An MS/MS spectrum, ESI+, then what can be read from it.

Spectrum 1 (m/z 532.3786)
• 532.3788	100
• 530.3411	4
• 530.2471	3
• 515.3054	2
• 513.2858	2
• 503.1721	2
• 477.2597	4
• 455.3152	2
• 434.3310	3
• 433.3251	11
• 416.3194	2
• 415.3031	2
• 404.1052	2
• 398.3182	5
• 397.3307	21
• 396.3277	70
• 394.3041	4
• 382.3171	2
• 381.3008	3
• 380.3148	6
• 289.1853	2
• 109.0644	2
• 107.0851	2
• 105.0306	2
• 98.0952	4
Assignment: Fragments with one fitting formula: 98.0952 C6H12N+. Ranked ion formulas (unconfirmed): C28H55NO6P+ (score 0.18, explains 78%). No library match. Observed at 17.0 min.

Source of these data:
Organism or sample type: Bacteria (unidentified marine isolate)
Instrument: micrOTOF-Q II
Material: bacterial culture extract
Extract: ethyl acetate
Method: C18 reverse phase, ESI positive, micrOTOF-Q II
Insecticidal activity class: C
Medium: A1 liquid medium
Study: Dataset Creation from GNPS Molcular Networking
Tags: Marine, Bacteria
